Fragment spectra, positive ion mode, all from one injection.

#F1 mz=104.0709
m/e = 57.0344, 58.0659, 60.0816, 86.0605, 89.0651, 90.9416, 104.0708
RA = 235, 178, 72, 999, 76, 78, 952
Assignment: Mass differences fit H2O to 86.0605, CH2O2 to 58.0659. Tentatively 3-aminoisobutanoic acid, CC(CN)C(=O)O (C4H9NO2, [M+H]+). Confidence 0.62. Eluted at 10.4 min. Collision energy 35.
Candidates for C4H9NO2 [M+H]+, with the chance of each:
- 3-aminoisobutanoic acid, CC(CN)C(=O)O: 0.62
- other: 0.38

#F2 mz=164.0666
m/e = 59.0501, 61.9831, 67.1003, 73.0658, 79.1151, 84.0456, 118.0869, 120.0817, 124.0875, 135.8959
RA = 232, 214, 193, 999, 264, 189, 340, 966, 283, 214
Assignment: Formula: undetermined. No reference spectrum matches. Eluted at 10.4 min. Collision energy 35.

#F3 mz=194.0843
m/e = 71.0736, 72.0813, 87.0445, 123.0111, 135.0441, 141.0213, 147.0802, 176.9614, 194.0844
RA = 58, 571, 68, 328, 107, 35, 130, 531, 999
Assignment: Ion formula probably C7H16NO3S+. Confidence 0.77. Eluted at 10.5 min. Collision energy 35.

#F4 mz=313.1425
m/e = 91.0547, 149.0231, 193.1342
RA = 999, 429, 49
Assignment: [M+H]+ of C19H20O4; probably Benzyl butyl phthalate, CCCCOC(=O)c1ccccc1C(=O)OCc1ccccc1 or a near isomer. Class: Benzene and substituted derivatives. Confidence 0.86. Eluted at 10.6 min. Collision energy 35.
Candidates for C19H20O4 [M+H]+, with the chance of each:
- Benzyl butyl phthalate, CCCCOC(=O)c1ccccc1C(=O)OCc1ccccc1: 0.86
- other: 0.14

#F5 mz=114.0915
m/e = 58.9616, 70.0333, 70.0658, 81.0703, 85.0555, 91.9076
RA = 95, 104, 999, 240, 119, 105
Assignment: Ion C6H12NO+, likely [M+H]+ of C6H11NO; structure open. Confidence 0.70. Eluted at 10.6 min. Collision energy 35.
Candidates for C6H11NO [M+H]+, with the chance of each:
- 2,4,5-trimethyl-2,5-dihydro-1,3-oxazole, CC1=NC(C)OC1C: 0.28
- other: 0.72

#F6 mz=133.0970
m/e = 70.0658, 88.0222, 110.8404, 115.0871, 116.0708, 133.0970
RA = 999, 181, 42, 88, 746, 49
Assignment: Mass differences fit NH3 to 116.0708. Likely Ornithine, NCCCC(N)C(=O)O (C5H12N2O2, [M+H]+). Class: Carboxylic acids and derivatives. Confidence 0.82. Eluted at 10.7 min. Collision energy 35.
Candidates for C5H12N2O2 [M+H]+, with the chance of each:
- Ornithine, NCCCC(N)C(=O)O: 0.82
- other: 0.18

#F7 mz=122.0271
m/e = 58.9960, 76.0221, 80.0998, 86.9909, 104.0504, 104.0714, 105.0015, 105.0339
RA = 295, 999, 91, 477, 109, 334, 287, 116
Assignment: Mass differences fit NH3 to 105.0015, H2O + NH3 to 86.9909, CH2O2 to 76.0221. Tentatively Cysteine, NC(CS)C(=O)O (C3H7NO2S, [M+H]+). Class: Carboxylic acids and derivatives. Confidence 0.56. Eluted at 10.8 min. Collision energy 35.
Candidates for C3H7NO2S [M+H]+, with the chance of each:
- Cysteine, NC(CS)C(=O)O: 0.56
- other: 0.44

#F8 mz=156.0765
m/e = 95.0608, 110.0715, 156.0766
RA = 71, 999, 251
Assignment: Mass differences fit CH2O2 to 110.0715. Likely histidine, NC(Cc1c[nH]cn1)C(=O)O (C6H9N3O2, [M+H]+). Confidence 0.90. Eluted at 10.8 min. Collision energy 35.
Candidates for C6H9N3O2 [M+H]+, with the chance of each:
- histidine, NC(Cc1c[nH]cn1)C(=O)O: 0.90
- other: 0.10

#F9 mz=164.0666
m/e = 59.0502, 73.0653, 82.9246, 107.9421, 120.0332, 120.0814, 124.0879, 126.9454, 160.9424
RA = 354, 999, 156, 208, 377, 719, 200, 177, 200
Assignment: Likely magnesium adduct ion: MgC6H10N3O+. A better scan would help confirm this. Confidence 0.86. Eluted at 10.9 min. Collision energy 35.

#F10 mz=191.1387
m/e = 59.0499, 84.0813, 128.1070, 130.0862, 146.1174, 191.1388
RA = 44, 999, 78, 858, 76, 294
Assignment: Likely 2-amino-6-(2-hydroxyethylamino)hexanoic acid, NC(CCCCNCCO)C(=O)O (C8H18N2O3, [M+H]+). Class: Carboxylic acids and derivatives. Confidence 0.74. Eluted at 10.9 min. Collision energy 35.
Candidates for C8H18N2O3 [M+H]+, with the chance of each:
- 2-amino-6-(2-hydroxyethylamino)hexanoic acid, NC(CCCCNCCO)C(=O)O: 0.74
- other: 0.26

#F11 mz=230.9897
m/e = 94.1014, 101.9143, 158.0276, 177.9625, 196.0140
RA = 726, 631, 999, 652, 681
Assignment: The ion is C6H8KO7+. Another ion of the same compound would help confirm this. Much of the strong signal is not assigned to this ion. Eluted at 10.9 min. Collision energy 35.

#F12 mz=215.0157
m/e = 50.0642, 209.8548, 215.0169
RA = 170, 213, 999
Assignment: The ion is C6H8NaO7+. A better scan would help confirm this. Eluted at 11.0 min. Collision energy 35.

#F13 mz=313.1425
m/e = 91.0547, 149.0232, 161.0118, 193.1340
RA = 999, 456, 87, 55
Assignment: [M+H]+ of C19H20O4; probably Benzyl butyl phthalate, CCCCOC(=O)c1ccccc1C(=O)OCc1ccccc1 or a near isomer. Confidence 0.85. Eluted at 11.0 min. Collision energy 35.
Candidates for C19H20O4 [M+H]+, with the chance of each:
- Benzyl butyl phthalate, CCCCOC(=O)c1ccccc1C(=O)OCc1ccccc1: 0.85
- other: 0.15

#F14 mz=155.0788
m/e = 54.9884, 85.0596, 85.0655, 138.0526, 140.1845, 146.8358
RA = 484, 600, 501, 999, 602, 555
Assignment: Mass differences fit NH3 to 138.0526. Ion formula probably C5H12N2NaO2+. A better scan would help confirm this. Much of the strong signal is not assigned to this ion. Eluted at 11.0 min. Collision energy 35.

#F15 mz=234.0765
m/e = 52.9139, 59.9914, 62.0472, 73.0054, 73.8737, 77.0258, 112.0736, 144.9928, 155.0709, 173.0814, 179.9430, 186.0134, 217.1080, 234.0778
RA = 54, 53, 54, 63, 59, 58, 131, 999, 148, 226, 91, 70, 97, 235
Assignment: Tentatively C[N+](C)(CCO)CCCS(=O)(=O)[O-] (C7H17NO4S, [M+Na]+). Class: Organic sulfonic acids and derivatives. Confidence 0.57. Eluted at 11.0 min. Collision energy 35.
Candidates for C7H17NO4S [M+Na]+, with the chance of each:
- C[N+](C)(CCO)CCCS(=O)(=O)[O-]: 0.57
- other: 0.43

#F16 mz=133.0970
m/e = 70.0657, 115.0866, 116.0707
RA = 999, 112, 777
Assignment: Mass differences fit NH3 to 116.0707, H2O to 115.0866. Likely Ornithine, NCCCC(N)C(=O)O (C5H12N2O2, [M+H]+). Class: Carboxylic acids and derivatives. Confidence 0.83. Eluted at 11.1 min. Collision energy 35.
Candidates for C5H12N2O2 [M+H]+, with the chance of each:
- Ornithine, NCCCC(N)C(=O)O: 0.83
- other: 0.17

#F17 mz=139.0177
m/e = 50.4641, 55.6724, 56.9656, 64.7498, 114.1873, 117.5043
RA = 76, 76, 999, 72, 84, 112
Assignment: Likely calcium adduct ion: CaC4H7N2O+. A better scan would help confirm this. Confidence 0.90. Eluted at 11.2 min. Collision energy 35.

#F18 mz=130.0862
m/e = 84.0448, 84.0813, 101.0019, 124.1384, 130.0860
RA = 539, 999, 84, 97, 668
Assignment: Mass differences fit CH2O2 to 84.0813, C2H6O to 84.0448. Ion C6H12NO2+, likely [M+H]+ of C6H11NO2; structure open. Class: Carboxylic acids and derivatives. Confidence 0.86. Eluted at 11.3 min. Collision energy 35.
Candidates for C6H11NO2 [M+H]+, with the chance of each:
- cycloleucine, NC1(C(=O)O)CCCC1: 0.32
- 4,4-dimethylazetidine-2-carboxylic acid, CC1(C)CC(C(=O)O)N1: 0.04
- other: 0.64

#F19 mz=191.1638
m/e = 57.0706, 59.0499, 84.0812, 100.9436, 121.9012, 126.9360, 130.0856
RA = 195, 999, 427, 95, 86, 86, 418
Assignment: By mass alone: 59.0499 C3H7O+, 57.0706 C4H9+. Formula: undetermined. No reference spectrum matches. Eluted at 11.3 min. Collision energy 35.

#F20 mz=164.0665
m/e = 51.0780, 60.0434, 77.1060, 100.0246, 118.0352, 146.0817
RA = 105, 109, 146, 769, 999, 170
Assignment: Likely magnesium adduct ion: MgC6H10N3O+. Confidence 0.65. Eluted at 11.3 min. Collision energy 35.

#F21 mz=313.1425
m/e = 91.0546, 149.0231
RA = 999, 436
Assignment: [M+H]+ of C19H20O4; probably Benzyl butyl phthalate, CCCCOC(=O)c1ccccc1C(=O)OCc1ccccc1 or a near isomer. Confidence 0.86. Eluted at 11.4 min. Collision energy 35.
Candidates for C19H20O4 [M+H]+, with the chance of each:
- Benzyl butyl phthalate, CCCCOC(=O)c1ccccc1C(=O)OCc1ccccc1: 0.86
- other: 0.14

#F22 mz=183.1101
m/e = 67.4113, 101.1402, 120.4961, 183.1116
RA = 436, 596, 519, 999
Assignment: Ion formula probably C7H16N2NaO2+. A better scan would help confirm this. Much of the strong signal is not assigned to this ion. Eluted at 11.4 min. Collision energy 35.

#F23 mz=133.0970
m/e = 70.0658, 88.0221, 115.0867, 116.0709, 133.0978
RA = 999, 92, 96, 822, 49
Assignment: Mass differences fit NH3 to 116.0709. Likely Ornithine, NCCCC(N)C(=O)O (C5H12N2O2, [M+H]+). Class: Carboxylic acids and derivatives. Confidence 0.83. Eluted at 11.4 min. Collision energy 35.
Candidates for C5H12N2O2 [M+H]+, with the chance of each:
- Ornithine, NCCCC(N)C(=O)O: 0.83
- other: 0.17

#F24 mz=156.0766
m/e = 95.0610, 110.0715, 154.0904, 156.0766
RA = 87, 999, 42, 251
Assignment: Mass differences fit CH2O2 to 110.0715. Ion C6H10N3O2+, likely [M+H]+ of C6H9N3O2; structure open. Confidence 0.72. Eluted at 11.4 min. Collision energy 35.
Candidates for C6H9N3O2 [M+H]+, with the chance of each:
- histidine, NC(Cc1c[nH]cn1)C(=O)O: 0.38
- 3-(1-Pyrazolyl)-alanine, NC(Cn1cccn1)C(=O)O: 0.05
- Cc1ncc(N)n1CC(=O)O (in silico): 0.05
- other: 0.52

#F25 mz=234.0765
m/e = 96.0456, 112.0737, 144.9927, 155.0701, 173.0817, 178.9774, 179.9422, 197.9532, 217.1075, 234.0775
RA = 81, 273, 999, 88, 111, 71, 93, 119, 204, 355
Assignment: Tentatively C[N+](C)(CCO)CCCS(=O)(=O)[O-] (C7H17NO4S, [M+Na]+). Class: Organic sulfonic acids and derivatives. Confidence 0.58. Eluted at 11.4 min. Collision energy 35.
Candidates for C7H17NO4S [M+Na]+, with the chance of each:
- C[N+](C)(CCO)CCCS(=O)(=O)[O-]: 0.58
- other: 0.42

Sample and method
Organism: Mus musculus
Instrument: Thermo Q Exactive Orbitrap
Sample: time: embryonic day 10; genotype: wild type dam; health: normal pregnancy (euglycemic); material: maternal serum; treatment: 13C-glucose infusion of dam for 3 hours
Study: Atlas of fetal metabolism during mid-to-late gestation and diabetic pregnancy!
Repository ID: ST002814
